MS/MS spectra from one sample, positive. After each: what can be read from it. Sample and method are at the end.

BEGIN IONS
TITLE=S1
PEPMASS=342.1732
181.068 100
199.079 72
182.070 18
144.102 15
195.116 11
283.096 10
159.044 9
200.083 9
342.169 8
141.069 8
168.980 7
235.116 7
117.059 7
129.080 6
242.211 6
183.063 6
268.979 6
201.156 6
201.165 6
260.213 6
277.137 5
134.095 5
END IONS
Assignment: Likely formula C17H27NO4S ([M+H]+, ion C17H28NO4S+). This scan alone may not settle the call. (p = 0.83). Retention 404 s. Collision energy 15.
Ranked candidates for C17H27NO4S [M+H]+: CCCCCc1ccc(C(=O)OC(CC(=O)[O-])C[N+](C)(C)C)s1 (in silico) 16%; not listed 84%
Peaks: 242.211 = C14H28NO2+; 235.116 = C14H19OS+; 201.165 = C15H21+; 199.079 = C10H15O2S+; 195.116 = C15H15+; 181.068 = C10H13OS+; 159.044 = C10H7O2+; 144.102 = C7H14NO2+; 141.069 = C11H9+

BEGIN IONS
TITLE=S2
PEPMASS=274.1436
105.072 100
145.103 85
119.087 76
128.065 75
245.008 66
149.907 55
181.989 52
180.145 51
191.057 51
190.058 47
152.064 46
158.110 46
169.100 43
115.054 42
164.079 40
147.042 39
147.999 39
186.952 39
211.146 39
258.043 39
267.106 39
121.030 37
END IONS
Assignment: Best ion formula, uncertain: C16H20NO3+. Much of the strong signal is not assigned to this ion. Retention 401 s. Collision energy 15.

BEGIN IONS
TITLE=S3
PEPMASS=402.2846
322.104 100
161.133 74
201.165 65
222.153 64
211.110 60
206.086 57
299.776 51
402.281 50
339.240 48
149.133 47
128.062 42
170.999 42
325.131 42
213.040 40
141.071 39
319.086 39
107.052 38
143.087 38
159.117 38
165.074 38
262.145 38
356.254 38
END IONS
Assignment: Best ion formula, uncertain: C21H40NO6+. This spectrum alone may not be enough to confirm it. Retention 405 s. Collision energy 15.

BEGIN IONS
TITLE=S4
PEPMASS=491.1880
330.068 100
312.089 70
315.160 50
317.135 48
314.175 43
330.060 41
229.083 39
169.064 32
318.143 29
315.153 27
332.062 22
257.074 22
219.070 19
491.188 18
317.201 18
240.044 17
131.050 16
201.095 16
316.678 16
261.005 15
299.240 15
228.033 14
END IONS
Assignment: Best ion formula, uncertain: C23H32NaO10+. This scan alone may not settle the call. Retention 396 s. Collision energy 15.

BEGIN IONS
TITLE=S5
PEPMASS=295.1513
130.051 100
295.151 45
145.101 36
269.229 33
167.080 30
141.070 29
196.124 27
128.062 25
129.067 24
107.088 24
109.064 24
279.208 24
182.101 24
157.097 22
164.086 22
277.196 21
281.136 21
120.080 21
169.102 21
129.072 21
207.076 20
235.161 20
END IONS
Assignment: Fragments with one fitting formula: 169.102 C13H13+, 141.070 C11H9+. Retention 404 s. Collision energy 15.

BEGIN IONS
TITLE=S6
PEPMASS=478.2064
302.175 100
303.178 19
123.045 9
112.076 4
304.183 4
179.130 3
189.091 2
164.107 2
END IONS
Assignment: Best ion formula, uncertain: C24H32NO9+. (p = 0.79). Retention 396 s. Collision energy 15.
Peaks: 302.175 = C18H24NO3+; 123.045 = C7H7O2+

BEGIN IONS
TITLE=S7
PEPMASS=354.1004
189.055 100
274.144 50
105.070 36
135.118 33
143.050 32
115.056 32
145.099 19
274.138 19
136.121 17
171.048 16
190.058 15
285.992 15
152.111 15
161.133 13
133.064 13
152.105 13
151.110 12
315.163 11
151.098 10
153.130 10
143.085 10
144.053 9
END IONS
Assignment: Best ion formula, uncertain: C16H20NO6S+. (p = 0.59). Retention 399 s. Collision energy 15.
Ranked candidates for C16H19NO6S [M+H]+: Cc1ccc(C=CC(=O)O)cc1S(=O)(=O)N1CCC(C(=O)O)CC1 13%; not listed 87%
Peaks: 274.144 = C16H20NO3+; 189.055 = C11H9O3+; 171.048 = C8H11O2S+; 161.133 = C12H17+; 143.085 = C11H11+; 143.050 = C10H7O+; 135.118 = C10H15+; 133.064 = C9H9O+; 115.056 = C9H7+; 105.070 = C8H9+

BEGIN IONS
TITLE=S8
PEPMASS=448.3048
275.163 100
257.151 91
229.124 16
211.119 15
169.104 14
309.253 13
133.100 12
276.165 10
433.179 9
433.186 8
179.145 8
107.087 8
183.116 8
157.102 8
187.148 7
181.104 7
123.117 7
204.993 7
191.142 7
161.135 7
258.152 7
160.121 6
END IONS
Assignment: Best ion formula, uncertain: C26H42NO5+. (p = 0.54). Retention 399 s. Collision energy 15.
Peaks: 275.163 = C17H23O3+; 229.124 = C15H17O2+; 191.142 = C13H19O+; 187.148 = C14H19+; 183.116 = C14H15+; 179.145 = C12H19O+; 157.102 = C12H13+; 133.100 = C10H13+; 123.117 = C9H15+; 107.087 = C8H11+

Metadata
Acquired on: Waters SYNAPT G2-S
